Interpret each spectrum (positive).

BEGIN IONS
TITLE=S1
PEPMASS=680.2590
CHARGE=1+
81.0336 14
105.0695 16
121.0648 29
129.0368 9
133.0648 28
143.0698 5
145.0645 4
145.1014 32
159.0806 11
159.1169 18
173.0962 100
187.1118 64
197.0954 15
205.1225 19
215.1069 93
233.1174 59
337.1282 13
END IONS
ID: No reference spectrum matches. Tentative formulas, best first: C25H46NO20+ 0.44. By mass alone: 159.1169 C12H15+, 145.1014 C11H13+, 121.0648 C8H9O+, 105.0695 C8H9+, 81.0336 C5H5O+. RT 196 s.

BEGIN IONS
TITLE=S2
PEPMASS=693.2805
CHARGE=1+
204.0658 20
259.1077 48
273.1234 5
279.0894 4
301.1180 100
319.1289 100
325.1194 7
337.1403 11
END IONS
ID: Best ion formula, uncertain: C35H41N4O11+. Confidence 0.74. RT 171 s.
Peak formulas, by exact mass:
- 204.0658 C11H10NO3+
- 259.1077 C14H15N2O3+
- 273.1234 C15H17N2O3+
- 301.1180 C16H17N2O4+
- 319.1289 C16H19N2O5+
- 325.1194 C18H17N2O4+
- 337.1403 C16H21N2O6+

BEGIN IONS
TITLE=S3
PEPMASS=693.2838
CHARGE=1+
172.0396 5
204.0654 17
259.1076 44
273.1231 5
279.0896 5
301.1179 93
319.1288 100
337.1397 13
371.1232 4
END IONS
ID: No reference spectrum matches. Tentative formulas, best first: C28H45N4O16+ 0.12. RT 171 s.

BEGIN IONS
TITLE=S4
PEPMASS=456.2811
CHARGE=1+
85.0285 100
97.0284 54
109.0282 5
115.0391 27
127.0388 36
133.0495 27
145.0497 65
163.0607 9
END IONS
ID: [M+NH4]+ of C20H38O10; a weak lead is CCCCCCCCOC1OC(COC2OC(C)C(O)C(O)C2O)C(O)C(O)C1O or something close to it. Class: Fatty Acyls. Confidence 0.52. RT 200 s.
Peak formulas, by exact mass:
- 85.0285 C4H5O2+
- 97.0284 C5H5O2+
- 109.0282 C6H5O2+
- 115.0391 C5H7O3+
- 127.0388 C6H7O3+
- 133.0495 C5H9O4+
- 145.0497 C6H9O4+
- 163.0607 C6H11O5+

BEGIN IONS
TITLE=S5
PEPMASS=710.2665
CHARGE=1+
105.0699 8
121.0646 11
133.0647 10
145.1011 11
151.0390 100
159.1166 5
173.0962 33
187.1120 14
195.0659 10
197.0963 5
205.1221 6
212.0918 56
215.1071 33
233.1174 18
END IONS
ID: Best ion formula, uncertain: C33H44NO16+. Confidence 0.75. RT 192 s.
Peak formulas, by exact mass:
- 105.0699 C8H9+
- 121.0646 C8H9O+
- 133.0647 C9H9O+
- 145.1011 C11H13+
- 151.0390 C8H7O3+
- 159.1166 C12H15+
- 173.0962 C12H13O+
- 187.1120 C13H15O+
- 195.0659 C10H11O4+
- 197.0963 C14H13O+
- 205.1221 C13H17O2+
- 212.0918 C10H14NO4+
- 215.1071 C14H15O2+
- 233.1174 C14H17O3+

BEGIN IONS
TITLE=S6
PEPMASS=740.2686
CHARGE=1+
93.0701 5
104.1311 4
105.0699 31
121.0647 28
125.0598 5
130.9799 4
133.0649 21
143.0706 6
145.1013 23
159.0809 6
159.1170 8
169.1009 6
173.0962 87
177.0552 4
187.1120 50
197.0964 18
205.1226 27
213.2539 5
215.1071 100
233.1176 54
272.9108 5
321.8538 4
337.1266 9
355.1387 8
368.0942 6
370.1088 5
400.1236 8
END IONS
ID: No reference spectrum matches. Tentative formulas, best first: C34H47NO15P+ 0.09. By mass alone: 169.1009 C13H13+, 159.1170 C12H15+, 145.1013 C11H13+, 143.0706 C7H11O3+, 121.0647 C8H9O+, 105.0699 C8H9+, 93.0701 C7H9+. RT 176 s.

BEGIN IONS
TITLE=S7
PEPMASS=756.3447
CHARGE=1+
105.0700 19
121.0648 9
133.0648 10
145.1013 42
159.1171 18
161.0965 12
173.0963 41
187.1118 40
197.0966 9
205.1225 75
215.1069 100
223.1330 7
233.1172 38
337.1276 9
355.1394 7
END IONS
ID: Best ion formula, uncertain: C36H54NO16+. Confidence 0.57. RT 210 s.
Peak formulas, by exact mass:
- 105.0700 C8H9+
- 121.0648 C8H9O+
- 133.0648 C9H9O+
- 145.1013 C11H13+
- 159.1171 C12H15+
- 161.0965 C11H13O+
- 173.0963 C12H13O+
- 187.1118 C13H15O+
- 197.0966 C14H13O+
- 205.1225 C13H17O2+
- 215.1069 C14H15O2+
- 223.1330 C13H19O3+
- 233.1172 C14H17O3+
- 337.1276 C17H21O7+
- 355.1394 C17H23O8+

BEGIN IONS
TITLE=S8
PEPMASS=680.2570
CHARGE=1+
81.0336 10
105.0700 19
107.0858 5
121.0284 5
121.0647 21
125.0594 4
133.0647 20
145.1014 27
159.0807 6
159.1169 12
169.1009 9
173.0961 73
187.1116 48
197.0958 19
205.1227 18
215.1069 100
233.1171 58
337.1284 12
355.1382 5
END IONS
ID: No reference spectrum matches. Tentative formulas, best first: C32H42NO15+ 0.47. By mass alone: 169.1009 C13H13+, 159.1169 C12H15+, 145.1014 C11H13+, 121.0647 C8H9O+, 105.0700 C8H9+, 81.0336 C5H5O+. RT 198 s.

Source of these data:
Organism: Cucumis melo (melon)
Instrument: Q Exactive
Treatment: untreated control
Time: 5 days
Material: leaves
Dataset: bacterized leaves
Tags: Leaves changes after bacterization
Accession: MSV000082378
